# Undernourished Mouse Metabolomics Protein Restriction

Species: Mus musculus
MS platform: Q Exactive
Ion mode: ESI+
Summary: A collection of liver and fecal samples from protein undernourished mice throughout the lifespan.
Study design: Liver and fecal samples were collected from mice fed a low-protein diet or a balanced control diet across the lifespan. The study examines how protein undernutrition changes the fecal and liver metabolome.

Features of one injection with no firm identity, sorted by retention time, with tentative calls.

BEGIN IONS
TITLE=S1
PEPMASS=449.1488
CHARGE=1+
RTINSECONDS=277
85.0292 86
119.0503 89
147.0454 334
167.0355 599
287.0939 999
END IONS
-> Likely formula C22H24O10 ([M+H]+, ion C22H25O10+). A better scan would help confirm this.
Annotated peaks: 85.0292 = C4H5O2+; 119.0503 = C8H7O+; 147.0454 = C9H7O2+; 167.0355 = C8H7O4+; 287.0939 = C16H15O5+
Ranked candidates for C22H24O10 [M+H]+: Sakuranin, COc1cc2c(c(OC3OC(CO)C(O)C(O)C3O)c1)C(=O)CC(c1ccc(O)cc1)O2 (0.27); COc1cc(OC2OC(CO)C(O)C(O)C2O)cc(O)c1C(=O)C=Cc1ccc(O)cc1 (0.03); COc1cc(O)c(C(=O)C=Cc2ccc(O)cc2)c(OC2OC(CO)C(O)C(O)C2O)c1 (0.03); other (0.67)

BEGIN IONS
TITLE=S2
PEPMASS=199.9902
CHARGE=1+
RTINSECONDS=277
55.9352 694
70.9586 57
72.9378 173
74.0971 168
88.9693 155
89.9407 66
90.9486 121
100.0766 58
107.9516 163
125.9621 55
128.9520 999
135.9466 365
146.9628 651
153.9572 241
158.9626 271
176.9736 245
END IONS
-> Reads as inorganic or metal-containing ion.

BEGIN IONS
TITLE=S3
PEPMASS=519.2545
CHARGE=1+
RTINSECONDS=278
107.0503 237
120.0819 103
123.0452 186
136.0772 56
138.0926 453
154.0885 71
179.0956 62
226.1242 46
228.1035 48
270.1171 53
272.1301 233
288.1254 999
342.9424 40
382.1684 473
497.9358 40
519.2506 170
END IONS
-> Tentative composition C30H35N2O6+.
Annotated peaks: 107.0503 = C7H7O+; 120.0819 = C8H10N+; 123.0452 = C7H7O2+; 136.0772 = C8H10NO+; 138.0926 = C8H12NO+; 154.0885 = C8H12NO2+; 226.1242 = C15H16NO+; 228.1035 = C14H14NO2+; 272.1301 = C16H18NO3+; 288.1254 = C16H18NO4+; 382.1684 = C22H24NO5+; 519.2506 = C30H35N2O6+ (precursor)

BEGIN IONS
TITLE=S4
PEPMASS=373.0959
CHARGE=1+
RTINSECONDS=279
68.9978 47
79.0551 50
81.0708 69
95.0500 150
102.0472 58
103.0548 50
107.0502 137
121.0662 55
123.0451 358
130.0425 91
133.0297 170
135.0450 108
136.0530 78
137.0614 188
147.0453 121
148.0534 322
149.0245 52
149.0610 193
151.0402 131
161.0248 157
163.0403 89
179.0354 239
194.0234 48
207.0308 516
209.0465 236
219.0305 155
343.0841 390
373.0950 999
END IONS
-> Likely formula C19H16O8 ([M+H]+, ion C19H17O8+). Likely class: Coumarinolignans. A better scan would help confirm this.
Annotated peaks: 68.9978 = C3HO2+; 79.0551 = C6H7+; 81.0708 = C6H9+; 95.0500 = C6H7O+; 103.0548 = C8H7+; 107.0502 = C7H7O+; 121.0662 = C8H9O+; 123.0451 = C7H7O2+; 133.0297 = C8H5O2+; 135.0450 = C8H7O2+; 137.0614 = C8H9O2+; 147.0453 = C9H7O2+; 149.0245 = C8H5O3+; 149.0610 = C9H9O2+; 151.0402 = C8H7O3+; 161.0248 = C9H5O3+; 163.0403 = C9H7O3+; 179.0354 = C9H7O4+; 207.0308 = C10H7O5+; 209.0465 = C10H9O5+; 219.0305 = C11H7O5+; 343.0841 = C18H15O7+ (loss of CH2O); 373.0950 = C19H17O8+ (precursor)
Ranked candidates for C19H16O8 [M+H]+: COc1c2c(cc3ccc(=O)oc13)OC(c1ccc(O)c(O)c1)C(CO)O2 (0.11); COc1cc2ccc(=O)oc2c2c1OC(c1ccc(O)c(O)c1)C(CO)O2 (in silico) (0.04); COc1cc2ccc(=O)oc2c2c1OC(CO)C(c1ccc(O)c(O)c1)O2 (in silico) (0.03); other (0.82)

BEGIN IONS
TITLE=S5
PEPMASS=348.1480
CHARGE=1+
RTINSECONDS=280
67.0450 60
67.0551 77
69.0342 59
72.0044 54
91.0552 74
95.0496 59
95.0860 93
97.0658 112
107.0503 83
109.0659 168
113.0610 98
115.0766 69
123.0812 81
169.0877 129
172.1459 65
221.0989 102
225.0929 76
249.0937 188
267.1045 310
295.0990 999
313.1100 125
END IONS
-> Precursor loses H2O + NH3 to 313.1100. By mass alone: 67.0551 C5H7+. Formula candidates: C15H26NO6S+ (score 0.27, explains 97%); C18H23ClN3O2+ (score 0.15, explains 97%).

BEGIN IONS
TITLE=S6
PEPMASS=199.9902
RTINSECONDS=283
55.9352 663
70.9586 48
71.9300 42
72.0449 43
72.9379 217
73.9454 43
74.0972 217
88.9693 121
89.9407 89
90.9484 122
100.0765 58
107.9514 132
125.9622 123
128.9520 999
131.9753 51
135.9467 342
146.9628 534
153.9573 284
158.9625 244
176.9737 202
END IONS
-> Reads as inorganic or metal-containing ion.

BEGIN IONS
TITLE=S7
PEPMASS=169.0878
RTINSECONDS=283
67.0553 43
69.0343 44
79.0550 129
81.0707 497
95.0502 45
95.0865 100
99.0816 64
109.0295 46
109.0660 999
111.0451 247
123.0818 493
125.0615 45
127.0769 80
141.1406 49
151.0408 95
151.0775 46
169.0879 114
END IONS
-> The ion is C9H13O3+. A better scan would help confirm this.
Annotated peaks: 67.0553 = C5H7+; 69.0343 = C4H5O+; 79.0550 = C6H7+ (loss of C3H6O3); 81.0707 = C6H9+ (loss of C3H4O3); 95.0502 = C6H7O+ (loss of C3H6O2); 95.0865 = C7H11+ (loss of C2H2O3); 99.0816 = C6H11O+ (loss of C3H2O2); 109.0295 = C6H5O2+ (loss of C3H8O); 109.0660 = C7H9O+ (loss of C2H4O2); 111.0451 = C6H7O2+ (loss of C3H6O); 123.0818 = C8H11O+ (loss of CH2O2); 125.0615 = C7H9O2+ (loss of C2H4O); 127.0769 = C7H11O2+ (loss of C2H2O); 151.0775 = C9H11O2+ (loss of H2O); 169.0879 = C9H13O3+ (precursor)

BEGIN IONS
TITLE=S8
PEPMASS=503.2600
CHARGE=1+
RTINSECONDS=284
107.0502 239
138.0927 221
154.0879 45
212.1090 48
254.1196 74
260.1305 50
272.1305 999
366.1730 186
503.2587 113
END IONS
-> Tentative composition C30H35N2O5+.
Annotated peaks: 107.0502 = C7H7O+; 138.0927 = C8H12NO+; 154.0879 = C8H12NO2+; 212.1090 = C14H14NO+; 254.1196 = C16H16NO2+; 260.1305 = C15H18NO3+; 272.1305 = C16H18NO3+; 366.1730 = C22H24NO4+; 503.2587 = C30H35N2O5+ (precursor)

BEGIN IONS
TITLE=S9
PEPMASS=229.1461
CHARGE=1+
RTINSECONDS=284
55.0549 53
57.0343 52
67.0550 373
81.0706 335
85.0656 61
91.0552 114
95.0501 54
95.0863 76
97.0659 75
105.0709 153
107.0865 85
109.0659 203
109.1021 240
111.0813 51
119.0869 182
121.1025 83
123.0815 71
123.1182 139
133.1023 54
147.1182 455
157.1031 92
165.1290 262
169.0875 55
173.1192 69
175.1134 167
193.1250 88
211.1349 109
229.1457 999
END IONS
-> Likely the lipid FA 12:2;O2 (C12H20O4, [M+H]+). A better scan would help confirm this.
Annotated peaks: 55.0549 = C4H7+; 57.0343 = C3H5O+; 67.0550 = C5H7+; 81.0706 = C6H9+; 85.0656 = C5H9O+; 91.0552 = C7H7+; 95.0501 = C6H7O+; 95.0863 = C7H11+; 97.0659 = C6H9O+; 105.0709 = C8H9+; 107.0865 = C8H11+; 109.0659 = C7H9O+; 109.1021 = C8H13+; 111.0813 = C7H11O+; 119.0869 = C9H11+; 121.1025 = C9H13+; 123.0815 = C8H11O+; 123.1182 = C9H15+; 133.1023 = C10H13+ (loss of C2H8O4); 147.1182 = C11H15+ (loss of CH6O4); 157.1031 = C12H13+ (loss of H8O4); 165.1290 = C11H17O+ (loss of CH2O2 + H2O); 169.0875 = C9H13O3+ (loss of C3H8O); 173.1192 = C9H17O3+ (loss of C3H4O); 175.1134 = C12H15O+ (loss of 3 H2O); 193.1250 = C12H17O2+ (loss of 2 H2O); 211.1349 = C12H19O3+ (loss of H2O); 229.1457 = C12H21O4+ (precursor)

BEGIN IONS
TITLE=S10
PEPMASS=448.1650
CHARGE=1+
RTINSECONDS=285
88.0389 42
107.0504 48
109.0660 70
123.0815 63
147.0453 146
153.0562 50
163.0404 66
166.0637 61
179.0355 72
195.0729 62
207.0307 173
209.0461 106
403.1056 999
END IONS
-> Likely formula C22H22O9 ([M+NH4]+, ion C22H26NO9+).
Annotated peaks: 107.0504 = C7H7O+; 109.0660 = C7H9O+; 123.0815 = C8H11O+; 147.0453 = C9H7O2+; 153.0562 = C8H9O3+; 163.0404 = C9H7O3+; 179.0355 = C9H7O4+; 207.0307 = C10H7O5+; 209.0461 = C10H9O5+; 403.1056 = C20H19O9+ (loss of C2H7N)

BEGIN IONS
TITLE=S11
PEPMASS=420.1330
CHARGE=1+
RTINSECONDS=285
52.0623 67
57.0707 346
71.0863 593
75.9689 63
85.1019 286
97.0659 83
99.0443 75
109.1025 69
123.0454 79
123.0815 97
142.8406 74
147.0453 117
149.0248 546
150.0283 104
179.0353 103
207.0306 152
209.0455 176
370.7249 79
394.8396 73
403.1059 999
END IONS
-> Precursor loses NH3 to 403.1059. By mass alone: 109.1025 C8H13+, 85.1019 C6H13+, 71.0863 C5H11+, 57.0707 C4H9+. Formula candidates: C20H22NO9+ (score 0.29, explains 80%); C26H18N3O3+ (score 0.23, explains 80%); C20H23ClN3O5+ (score 0.14, explains 84%).

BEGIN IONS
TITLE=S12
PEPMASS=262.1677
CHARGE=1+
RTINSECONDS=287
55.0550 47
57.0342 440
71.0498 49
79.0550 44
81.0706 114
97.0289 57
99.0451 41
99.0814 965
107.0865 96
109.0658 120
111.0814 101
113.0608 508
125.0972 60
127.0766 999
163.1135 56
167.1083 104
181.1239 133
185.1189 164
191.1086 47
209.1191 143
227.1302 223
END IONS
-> [M+NH4]+ of C12H20O5; a weak lead is 4-Oxododecanedioic acid, O=C(O)CCCCCCCC(=O)CCC(=O)O or something close to it. A better scan would help confirm this.
Annotated peaks: 55.0550 = C4H7+; 57.0342 = C3H5O+; 71.0498 = C4H7O+; 79.0550 = C6H7+; 81.0706 = C6H9+; 97.0289 = C5H5O2+; 99.0451 = C5H7O2+; 99.0814 = C6H11O+; 107.0865 = C8H11+; 109.0658 = C7H9O+; 111.0814 = C7H11O+; 113.0608 = C6H9O2+; 125.0972 = C8H13O+; 127.0766 = C7H11O2+; 163.1135 = C11H15O+ (loss of CH9NO4); 167.1083 = C10H15O2+ (loss of C2H9NO3); 181.1239 = C11H17O2+ (loss of CH7NO3); 185.1189 = C10H17O3+ (loss of C2H7NO2); 191.1086 = C12H15O2+ (loss of H9NO3); 209.1191 = C12H17O3+ (loss of 2 H2O + NH3); 227.1302 = C12H19O4+ (loss of H2O + NH3)
Ranked candidates for C12H20O5 [M+NH4]+: 4-Oxododecanedioic acid, O=C(O)CCCCCCCC(=O)CCC(=O)O (0.22); 6-Oxododecanedioic acid, O=C(O)CCCCCC(=O)CCCCC(=O)O (0.06); other (0.72)

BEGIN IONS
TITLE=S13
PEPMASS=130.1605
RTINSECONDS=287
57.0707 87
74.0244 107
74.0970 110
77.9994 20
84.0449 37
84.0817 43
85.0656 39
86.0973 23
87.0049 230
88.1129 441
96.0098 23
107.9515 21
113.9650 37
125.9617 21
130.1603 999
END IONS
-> The ion is C8H20N+. Likely class: Organonitrogen compounds. A better scan would help confirm this.
Annotated peaks: 57.0707 = C4H9+ (loss of C4H11N); 74.0970 = C4H12N+ (loss of C4H8); 86.0973 = C5H12N+ (loss of C3H8); 88.1129 = C5H14N+ (loss of C3H6); 130.1603 = C8H20N+ (precursor)

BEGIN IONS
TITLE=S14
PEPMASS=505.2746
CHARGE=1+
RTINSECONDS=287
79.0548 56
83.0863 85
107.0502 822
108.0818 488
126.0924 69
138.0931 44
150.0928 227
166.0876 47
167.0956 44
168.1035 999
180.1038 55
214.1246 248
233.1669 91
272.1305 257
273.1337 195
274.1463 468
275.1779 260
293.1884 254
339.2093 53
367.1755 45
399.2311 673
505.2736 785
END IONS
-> Tentative composition C30H37N2O5+.
Annotated peaks: 79.0548 = C6H7+; 83.0863 = C6H11+; 107.0502 = C7H7O+; 108.0818 = C7H10N+; 126.0924 = C7H12NO+; 138.0931 = C8H12NO+; 150.0928 = C9H12NO+; 166.0876 = C9H12NO2+; 168.1035 = C9H14NO2+; 180.1038 = C10H14NO2+; 214.1246 = C14H16NO+; 233.1669 = C14H21N2O+; 272.1305 = C16H18NO3+; 274.1463 = C16H20NO3+; 505.2736 = C30H37N2O5+ (precursor)

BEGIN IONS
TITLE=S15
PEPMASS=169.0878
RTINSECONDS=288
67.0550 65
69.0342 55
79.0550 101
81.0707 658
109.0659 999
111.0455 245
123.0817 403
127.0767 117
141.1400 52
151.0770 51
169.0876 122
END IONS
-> Likely formula C9H12O3 ([M+H]+, ion C9H13O3+). A better scan would help confirm this.
Annotated peaks: 67.0550 = C5H7+; 69.0342 = C4H5O+; 79.0550 = C6H7+ (loss of C3H6O3); 81.0707 = C6H9+ (loss of C3H4O3); 109.0659 = C7H9O+ (loss of C2H4O2); 111.0455 = C6H7O2+ (loss of C3H6O); 123.0817 = C8H11O+ (loss of CH2O2); 127.0767 = C7H11O2+ (loss of C2H2O); 151.0770 = C9H11O2+ (loss of H2O); 169.0876 = C9H13O3+ (precursor)
Ranked candidates for C9H12O3 [M+H]+: 3-methyl-2-(3-oxobutyl)-2H-furan-5-one, CC(=O)CCC1OC(=O)C=C1C (0.24); 3,5-dimethyl-5-(2-oxopropyl)furan-2-one, CC(=O)CC1(C)C=C(C)C(=O)O1 (0.13); CC(=O)CCC1=C(C)COC1=O (in silico) (0.04); other (0.59)

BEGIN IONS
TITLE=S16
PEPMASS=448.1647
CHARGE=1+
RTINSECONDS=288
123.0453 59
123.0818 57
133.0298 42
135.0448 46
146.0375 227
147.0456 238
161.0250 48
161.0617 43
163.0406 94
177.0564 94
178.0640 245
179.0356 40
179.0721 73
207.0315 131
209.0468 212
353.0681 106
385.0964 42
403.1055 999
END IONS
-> Tentative composition C22H26NO9+. A better scan would help confirm this.
Annotated peaks: 123.0453 = C7H7O2+; 123.0818 = C8H11O+; 133.0298 = C8H5O2+; 135.0448 = C8H7O2+; 147.0456 = C9H7O2+; 161.0250 = C9H5O3+; 161.0617 = C10H9O2+; 163.0406 = C9H7O3+; 177.0564 = C10H9O3+; 178.0640 = C13H8N+; 179.0356 = C9H7O4+; 179.0721 = C10H11O3+; 209.0468 = C10H9O5+; 353.0681 = C19H13O7+ (loss of C3H13NO2); 385.0964 = C20H17O8+ (loss of C2H9NO); 403.1055 = C20H19O9+ (loss of C2H7N)

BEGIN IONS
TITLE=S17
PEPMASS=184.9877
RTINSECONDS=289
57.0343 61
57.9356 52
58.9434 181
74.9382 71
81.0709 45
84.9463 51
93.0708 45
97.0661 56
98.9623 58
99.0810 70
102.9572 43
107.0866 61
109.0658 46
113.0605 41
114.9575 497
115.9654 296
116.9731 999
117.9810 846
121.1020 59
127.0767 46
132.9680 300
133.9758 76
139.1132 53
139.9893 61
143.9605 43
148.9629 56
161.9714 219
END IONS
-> Reads as inorganic or metal-containing ion.

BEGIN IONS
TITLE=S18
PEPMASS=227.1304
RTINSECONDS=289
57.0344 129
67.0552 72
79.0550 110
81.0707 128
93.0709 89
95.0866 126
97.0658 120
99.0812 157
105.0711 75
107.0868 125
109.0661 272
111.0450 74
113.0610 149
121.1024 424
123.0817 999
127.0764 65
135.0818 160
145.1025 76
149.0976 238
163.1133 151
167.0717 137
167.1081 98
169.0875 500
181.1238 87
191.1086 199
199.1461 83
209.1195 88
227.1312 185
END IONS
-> Likely formula C12H18O4 ([M+H]+, ion C12H19O4+). A better scan would help confirm this.
Annotated peaks: 57.0344 = C3H5O+; 67.0552 = C5H7+; 79.0550 = C6H7+; 81.0707 = C6H9+; 93.0709 = C7H9+; 95.0866 = C7H11+; 97.0658 = C6H9O+; 99.0812 = C6H11O+; 105.0711 = C8H9+; 107.0868 = C8H11+; 109.0661 = C7H9O+; 111.0450 = C6H7O2+; 113.0610 = C6H9O2+; 121.1024 = C9H13+; 123.0817 = C8H11O+; 127.0764 = C7H11O2+; 135.0818 = C9H11O+ (loss of C3H8O3); 145.1025 = C11H13+ (loss of CH6O4); 149.0976 = C10H13O+ (loss of C2H6O3); 163.1133 = C11H15O+ (loss of CH2O2 + H2O); 167.0717 = C9H11O3+ (loss of C3H8O); 167.1081 = C10H15O2+ (loss of C2H4O2); 169.0875 = C9H13O3+ (loss of C3H6O); 181.1238 = C11H17O2+ (loss of CH2O2); 191.1086 = C12H15O2+ (loss of 2 H2O); 209.1195 = C12H17O3+ (loss of H2O); 227.1312 = C12H19O4+ (precursor)

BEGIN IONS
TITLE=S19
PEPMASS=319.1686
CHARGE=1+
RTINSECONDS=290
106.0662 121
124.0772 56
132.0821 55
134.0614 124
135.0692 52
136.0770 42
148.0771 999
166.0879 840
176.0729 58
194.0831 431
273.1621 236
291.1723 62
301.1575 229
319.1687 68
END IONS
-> Likely formula C17H22N2O4 ([M+H]+, ion C17H23N2O4+). A better scan would help confirm this.
Annotated peaks: 106.0662 = C7H8N+; 124.0772 = C7H10NO+; 132.0821 = C9H10N+; 134.0614 = C8H8NO+; 136.0770 = C8H10NO+; 148.0771 = C9H10NO+; 166.0879 = C9H12NO2+; 176.0729 = C10H10NO2+; 194.0831 = C10H12NO3+; 273.1621 = C16H21N2O2+ (loss of CH2O2); 291.1723 = C16H23N2O3+ (loss of CO); 301.1575 = C17H21N2O3+ (loss of H2O); 319.1687 = C17H23N2O4+ (precursor)
